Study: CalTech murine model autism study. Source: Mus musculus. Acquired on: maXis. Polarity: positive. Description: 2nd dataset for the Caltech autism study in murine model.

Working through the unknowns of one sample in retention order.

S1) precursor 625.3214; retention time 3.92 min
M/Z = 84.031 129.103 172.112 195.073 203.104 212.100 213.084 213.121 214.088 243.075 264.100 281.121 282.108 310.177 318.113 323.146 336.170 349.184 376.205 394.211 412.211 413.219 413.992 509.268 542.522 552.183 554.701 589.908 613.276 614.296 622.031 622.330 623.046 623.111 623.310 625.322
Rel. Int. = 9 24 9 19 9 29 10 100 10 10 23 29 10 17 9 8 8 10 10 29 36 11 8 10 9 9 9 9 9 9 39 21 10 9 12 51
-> Low-mass fragments fit 172.112 C12H14N+, 129.103 C6H13N2O+.

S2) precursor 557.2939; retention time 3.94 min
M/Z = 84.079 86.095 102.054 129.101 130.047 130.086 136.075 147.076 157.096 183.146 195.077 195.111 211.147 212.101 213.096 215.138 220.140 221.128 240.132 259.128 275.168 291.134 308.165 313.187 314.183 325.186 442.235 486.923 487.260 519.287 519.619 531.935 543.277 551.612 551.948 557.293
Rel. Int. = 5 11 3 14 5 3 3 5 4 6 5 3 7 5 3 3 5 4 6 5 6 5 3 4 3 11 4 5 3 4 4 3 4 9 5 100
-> Low-mass fragments fit 102.054 C4H8NO2+, 86.095 C5H12N+, 84.079 C5H10N+. Often a marker: 86.095 (leucine or isoleucine immonium), 84.079 (lysine or pipecolate immonium); isomers are possible.

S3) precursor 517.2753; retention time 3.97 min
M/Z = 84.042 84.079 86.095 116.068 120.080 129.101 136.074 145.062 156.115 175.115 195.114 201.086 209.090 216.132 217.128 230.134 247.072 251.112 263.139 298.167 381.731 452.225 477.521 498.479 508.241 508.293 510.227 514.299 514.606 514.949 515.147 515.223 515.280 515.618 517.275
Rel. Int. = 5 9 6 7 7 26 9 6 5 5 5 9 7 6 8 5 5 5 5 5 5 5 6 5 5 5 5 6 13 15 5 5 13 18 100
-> Low-mass fragments fit 120.080 C8H10N+, 86.095 C5H12N+, 84.079 C5H10N+. Often a marker: 120.080 (phenylalanine immonium), 86.095 (leucine or isoleucine immonium), 84.079 (lysine or pipecolate immonium); isomers are possible.

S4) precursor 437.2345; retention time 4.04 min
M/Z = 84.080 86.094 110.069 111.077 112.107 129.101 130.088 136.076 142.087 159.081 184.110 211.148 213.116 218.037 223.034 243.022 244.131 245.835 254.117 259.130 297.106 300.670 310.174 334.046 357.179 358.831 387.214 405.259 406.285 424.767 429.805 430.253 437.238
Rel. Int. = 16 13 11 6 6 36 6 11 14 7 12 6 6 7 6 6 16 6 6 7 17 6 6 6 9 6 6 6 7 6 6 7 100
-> Low-mass fragments fit 136.076 C8H10NO+, 84.080 C5H10N+. Often a marker: 136.076 (tyrosine immonium), 84.080 (lysine or pipecolate immonium); isomers are possible.

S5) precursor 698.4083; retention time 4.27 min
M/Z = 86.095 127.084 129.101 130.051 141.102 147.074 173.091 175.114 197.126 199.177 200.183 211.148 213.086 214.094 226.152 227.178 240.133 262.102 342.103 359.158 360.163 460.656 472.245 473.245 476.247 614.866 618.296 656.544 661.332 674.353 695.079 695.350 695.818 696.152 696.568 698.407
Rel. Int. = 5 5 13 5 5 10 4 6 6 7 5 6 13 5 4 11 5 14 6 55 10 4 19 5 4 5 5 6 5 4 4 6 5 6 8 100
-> Low-mass fragments fit 141.102 C7H13N2O+, 86.095 C5H12N+.

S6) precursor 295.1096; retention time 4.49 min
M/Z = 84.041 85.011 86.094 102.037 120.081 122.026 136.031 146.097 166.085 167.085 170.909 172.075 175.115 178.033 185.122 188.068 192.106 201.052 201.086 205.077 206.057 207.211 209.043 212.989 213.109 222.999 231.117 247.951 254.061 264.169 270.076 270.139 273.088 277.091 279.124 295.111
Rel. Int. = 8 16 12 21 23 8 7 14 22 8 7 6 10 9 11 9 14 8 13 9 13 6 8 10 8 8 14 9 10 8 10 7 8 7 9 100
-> Tentative composition C14H19N2O3S+. This scan alone may not settle the call.

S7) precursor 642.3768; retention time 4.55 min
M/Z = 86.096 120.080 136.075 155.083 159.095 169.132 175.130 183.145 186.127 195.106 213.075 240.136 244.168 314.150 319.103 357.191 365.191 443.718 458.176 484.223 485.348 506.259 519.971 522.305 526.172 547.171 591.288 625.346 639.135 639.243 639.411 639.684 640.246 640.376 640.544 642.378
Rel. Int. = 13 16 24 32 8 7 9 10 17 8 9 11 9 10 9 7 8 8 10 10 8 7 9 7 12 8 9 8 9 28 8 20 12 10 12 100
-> Neutral losses: NH3 to 625.346. Low-mass fragments fit 86.096 C5H12N+. Often a marker: 86.096 (leucine or isoleucine immonium); isomers are possible.

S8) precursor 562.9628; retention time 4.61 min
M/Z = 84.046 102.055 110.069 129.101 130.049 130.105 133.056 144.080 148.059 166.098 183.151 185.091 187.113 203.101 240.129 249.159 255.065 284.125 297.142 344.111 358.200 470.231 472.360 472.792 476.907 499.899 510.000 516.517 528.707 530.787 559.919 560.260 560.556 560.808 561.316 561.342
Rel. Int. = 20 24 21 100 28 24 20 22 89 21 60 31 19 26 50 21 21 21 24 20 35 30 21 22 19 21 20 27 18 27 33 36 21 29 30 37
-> Low-mass fragments fit 144.080 C10H10N+, 130.049 C5H8NO3+, 102.055 C4H8NO2+.
